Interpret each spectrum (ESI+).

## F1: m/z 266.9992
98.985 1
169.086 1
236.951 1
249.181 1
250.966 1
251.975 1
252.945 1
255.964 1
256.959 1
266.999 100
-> Likely inorganic or metal-containing ion. tR 2113 s.

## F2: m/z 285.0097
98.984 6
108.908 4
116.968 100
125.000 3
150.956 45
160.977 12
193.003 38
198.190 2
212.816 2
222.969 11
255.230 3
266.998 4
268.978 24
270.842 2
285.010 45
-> Likely inorganic or metal-containing ion. tR 2117 s.

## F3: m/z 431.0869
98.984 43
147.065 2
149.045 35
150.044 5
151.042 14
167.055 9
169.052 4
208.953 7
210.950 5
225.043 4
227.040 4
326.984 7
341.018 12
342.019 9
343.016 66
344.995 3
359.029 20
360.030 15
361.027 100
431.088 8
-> Likely metal adduct ion. tR 2119 s.

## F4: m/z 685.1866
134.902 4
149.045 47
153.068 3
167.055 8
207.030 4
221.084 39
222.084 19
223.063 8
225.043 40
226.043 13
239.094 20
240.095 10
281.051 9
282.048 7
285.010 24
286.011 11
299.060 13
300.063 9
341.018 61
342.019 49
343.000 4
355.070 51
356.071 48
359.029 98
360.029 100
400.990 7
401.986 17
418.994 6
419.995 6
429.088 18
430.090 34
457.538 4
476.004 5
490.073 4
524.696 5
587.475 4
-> Likely siloxane background ion. tR 2132 s.

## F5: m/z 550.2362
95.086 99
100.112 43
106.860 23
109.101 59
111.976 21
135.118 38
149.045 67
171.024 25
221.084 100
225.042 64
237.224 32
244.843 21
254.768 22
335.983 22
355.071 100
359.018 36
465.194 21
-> Likely siloxane background ion. A better scan would help confirm this. tR 2166 s.

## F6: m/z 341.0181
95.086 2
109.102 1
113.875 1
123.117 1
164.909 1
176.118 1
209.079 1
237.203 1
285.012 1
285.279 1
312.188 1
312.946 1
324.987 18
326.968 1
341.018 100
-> Low-mass fragments fit 109.102 C8H13+, 95.086 C7H11+. Ranked ion formulas (unconfirmed): C10H15O9P2+, score 0.17. tR 2173 s.

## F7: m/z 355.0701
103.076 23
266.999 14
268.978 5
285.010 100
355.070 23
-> Likely siloxane background ion. tR 2174 s.

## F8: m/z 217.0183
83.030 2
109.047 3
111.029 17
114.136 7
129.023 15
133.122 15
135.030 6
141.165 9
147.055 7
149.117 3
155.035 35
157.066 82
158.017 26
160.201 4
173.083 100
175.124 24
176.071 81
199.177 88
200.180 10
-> Not annotated. tR 2191 s.

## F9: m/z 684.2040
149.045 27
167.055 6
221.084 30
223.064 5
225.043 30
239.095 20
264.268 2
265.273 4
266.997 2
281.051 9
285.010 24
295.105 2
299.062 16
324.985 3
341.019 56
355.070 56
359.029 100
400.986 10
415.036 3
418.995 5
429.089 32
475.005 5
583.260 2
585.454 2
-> Likely siloxane background ion. tR 2192 s.

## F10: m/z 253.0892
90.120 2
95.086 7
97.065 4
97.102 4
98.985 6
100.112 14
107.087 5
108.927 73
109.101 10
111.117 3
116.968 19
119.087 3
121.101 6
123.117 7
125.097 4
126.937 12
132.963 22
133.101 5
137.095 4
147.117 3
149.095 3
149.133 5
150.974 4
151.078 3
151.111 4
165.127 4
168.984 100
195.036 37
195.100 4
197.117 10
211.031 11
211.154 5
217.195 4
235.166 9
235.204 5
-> Low-mass fragments fit 149.133 C11H17+, 123.117 C9H15+, 121.101 C9H13+, 109.101 C8H13+, 95.086 C7H11+. tR 2221 s.

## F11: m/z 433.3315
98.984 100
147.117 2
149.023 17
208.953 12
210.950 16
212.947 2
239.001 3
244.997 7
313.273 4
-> Ion formula probably C27H45O4+. Some main peaks are unassigned, so the spectrum may be mixed. tR 2237 s.

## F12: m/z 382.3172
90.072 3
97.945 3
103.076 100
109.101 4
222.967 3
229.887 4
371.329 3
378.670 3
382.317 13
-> Low-mass fragments fit 103.076 C5H11O2+. tR 2270 s.

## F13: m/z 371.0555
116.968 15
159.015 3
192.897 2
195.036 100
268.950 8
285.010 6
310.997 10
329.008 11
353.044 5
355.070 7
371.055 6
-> Likely metal adduct ion. A better scan would help confirm this. tR 2282 s.

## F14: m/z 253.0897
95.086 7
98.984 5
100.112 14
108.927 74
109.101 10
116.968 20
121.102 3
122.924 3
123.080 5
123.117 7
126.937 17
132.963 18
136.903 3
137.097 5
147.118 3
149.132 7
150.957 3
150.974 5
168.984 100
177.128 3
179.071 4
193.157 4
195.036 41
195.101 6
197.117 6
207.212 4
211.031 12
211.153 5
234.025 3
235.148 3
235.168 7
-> Low-mass fragments fit 149.132 C11H17+, 137.097 C9H13O+, 123.117 C9H15+, 109.101 C8H13+, 95.086 C7H11+. tR 2285 s.

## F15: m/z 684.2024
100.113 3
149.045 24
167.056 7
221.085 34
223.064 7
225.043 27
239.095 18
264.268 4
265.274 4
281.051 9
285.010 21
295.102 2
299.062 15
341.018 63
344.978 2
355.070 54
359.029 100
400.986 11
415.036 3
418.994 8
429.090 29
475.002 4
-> Likely siloxane background ion. tR 2308 s.

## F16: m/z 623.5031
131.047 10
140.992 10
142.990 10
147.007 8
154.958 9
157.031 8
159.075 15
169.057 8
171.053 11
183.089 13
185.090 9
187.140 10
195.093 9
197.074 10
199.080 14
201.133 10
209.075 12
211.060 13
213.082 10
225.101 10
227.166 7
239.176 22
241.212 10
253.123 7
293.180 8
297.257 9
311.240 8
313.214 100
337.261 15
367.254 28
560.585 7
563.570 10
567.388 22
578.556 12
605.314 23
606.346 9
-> The ion is C41H67O4+. A better scan would help confirm this. Some main peaks are unassigned, so the spectrum may be mixed. tR 2350 s.

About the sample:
Organism: Mus musculus
Instrument: LTQ Orbitrap Velos Pro
Sample metadata: treatment: mock inoculation (PBS); time: 7 days; material: lung; method: lipidomics LC-MS/MS positive mode, LTQ Orbitrap Velos Pro
Study: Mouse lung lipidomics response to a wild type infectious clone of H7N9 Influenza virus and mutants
